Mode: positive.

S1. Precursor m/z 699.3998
strong (>30%): 699.394 [C34H60NaO13+ precursor] 503.251 407.276 315.109 [C14H19O8+]
medium (5-30%): 553.338 504.251 409.295 408.281 357.191 333.120 [C14H21O9+] 317.107 [C10H21O11+] 316.119 211.139 207.049 205.082 [C10H14NaO3+] 187.057 [C6H12NaO5+] 169.056 129.059
Assignment: Best ion formula, uncertain: C34H60NaO13+. A better scan would help confirm this. Retention 309 s.

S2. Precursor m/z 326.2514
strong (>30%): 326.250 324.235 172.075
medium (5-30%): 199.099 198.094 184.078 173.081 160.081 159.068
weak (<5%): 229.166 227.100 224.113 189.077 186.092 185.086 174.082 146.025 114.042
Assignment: Likely formula C22H31NO ([M+H]+, ion C22H32NO+). Retention 313 s.

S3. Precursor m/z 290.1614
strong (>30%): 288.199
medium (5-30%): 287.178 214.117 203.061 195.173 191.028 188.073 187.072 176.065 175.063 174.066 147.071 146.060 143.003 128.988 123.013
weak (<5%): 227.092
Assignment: Best ion formula, uncertain: C14H20N5O2+. Some main peaks are unassigned, so the spectrum may be mixed. Retention 313 s.

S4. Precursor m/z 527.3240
strong (>30%): 527.319 [C26H48NaO9+ precursor] 381.262 [C20H38NaO5+] 357.188 211.132
medium (5-30%): 382.263 358.189 212.136 187.060 [C8H11O5+]
weak (<5%): 409.168 383.266 352.315 342.101 263.125 221.113 189.068 183.101 169.046 [C6H10NaO4+] 85.028
Assignment: [M+Na]+ of C26H48O9; probably Rha-C10-C10, CCCCCCCC(CC(=O)O)OC(=O)CC(CCCCCCC)OC1OC(C)C(O)C(O)C1O or a near isomer. Class: Fatty Acyls. Retention 315 s.
Possible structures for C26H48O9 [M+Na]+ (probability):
Rha-C10-C10, CCCCCCCC(CC(=O)O)OC(=O)CC(CCCCCCC)OC1OC(C)C(O)C(O)C1O (0.80)
none of these (0.20)

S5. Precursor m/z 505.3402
strong (>30%): 171.138 [C10H19O2+] 153.128 [C10H17O+]
medium (5-30%): 172.141 154.133 135.116 [C10H15+] 107.087 [C8H11+] 97.067
weak (<5%): 244.138 201.964 199.174 125.136 111.116 109.100 94.074 93.069 83.051 81.070 [C6H9+] 79.051
Assignment: [M+H]+ of C26H48O9; probably Rha-C10-C10, CCCCCCCC(CC(=O)O)OC(=O)CC(CCCCCCC)OC1OC(C)C(O)C(O)C1O or a near isomer. Class: Fatty Acyls. Retention 316 s.
Possible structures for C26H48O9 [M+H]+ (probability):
Rha-C10-C10, CCCCCCCC(CC(=O)O)OC(=O)CC(CCCCCCC)OC1OC(C)C(O)C(O)C1O (0.79)
none of these (0.21)

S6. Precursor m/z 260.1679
strong (>30%): 260.166 [C16H22NO2+ precursor]
medium (5-30%): 200.075 189.077 188.072 [C11H10NO2+ (loss of C5H12)] 186.056 176.072 [C10H10NO2+ (loss of C6H12)] 175.065 172.087 162.061 161.048 159.064 153.100 151.079 147.067 146.060 [C9H8NO+]
Assignment: Tentatively 2-heptyl-3-hydroxy-4(1H)-Quinolone, CCCCCCCc1nc2ccccc2c(O)c1O (C16H21NO2, [M+H]+). Retention 319 s.
Possible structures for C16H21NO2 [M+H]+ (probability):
2-heptyl-3-hydroxy-4(1H)-Quinolone, CCCCCCCc1nc2ccccc2c(O)c1O (0.51)
none of these (0.49)

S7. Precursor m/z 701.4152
strong (>30%): 701.413 [C34H62NaO13+ precursor] 409.293 315.105
medium (5-30%): 556.347 555.352 503.241 [C22H40NaO11+] 410.292 333.112 211.133
weak (<5%): 664.823 504.244 385.214 368.702 357.196 316.108 263.115 [C11H19O7+] 181.159 [C12H21O+] 171.066 [C8H11O4+]
Assignment: [M+Na]+ of C34H62O13; a weak lead is CCCCCCCCCC(CC(=O)O)OC(=O)CC(CCCCCCC)OC1OC(C)C(O)C(O)C1OC1OC(C)C(O)C(O)C1O or something close to it. Class: Fatty Acyls. Retention 321 s.
Possible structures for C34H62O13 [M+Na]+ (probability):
CCCCCCCCCC(CC(=O)O)OC(=O)CC(CCCCCCC)OC1OC(C)C(O)C(O)C1OC1OC(C)C(O)C(O)C1O (0.38)
none of these (0.62)

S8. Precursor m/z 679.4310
strong (>30%): 199.170 [C12H23O2+] 181.160 [C12H21O+] 171.140 [C10H19O2+] 163.150 [C12H19+] 153.129 [C10H17O+]
medium (5-30%): 293.127 275.114 [C12H19O7+] 239.095 217.183 182.168 154.133 153.051 147.069 136.120 135.118 [C10H15+] 111.050 97.069 83.051 [C5H7O+]
Assignment: [M+H]+ of C34H62O13; a weak lead is CCCCCCCCCC(CC(=O)OC(CCCCCCC)CC(=O)O)OC1OC(C)C(O)C(O)C1OC1OC(C)C(O)C(O)C1O or something close to it. Class: Fatty Acyls. Retention 321 s.
Possible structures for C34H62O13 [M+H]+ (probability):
CCCCCCCCCC(CC(=O)OC(CCCCCCC)CC(=O)O)OC1OC(C)C(O)C(O)C1OC1OC(C)C(O)C(O)C1O (0.18)
CCCCCCCCCC(CC(=O)O)OC(=O)CC(CCCCCCC)OC1OC(C)C(O)C(O)C1OC1OC(C)C(O)C(O)C1O (0.14)
none of these (0.68)

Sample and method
Organism: Pseudomonas aeruginosa
Instrument: microTOF LC
Preparation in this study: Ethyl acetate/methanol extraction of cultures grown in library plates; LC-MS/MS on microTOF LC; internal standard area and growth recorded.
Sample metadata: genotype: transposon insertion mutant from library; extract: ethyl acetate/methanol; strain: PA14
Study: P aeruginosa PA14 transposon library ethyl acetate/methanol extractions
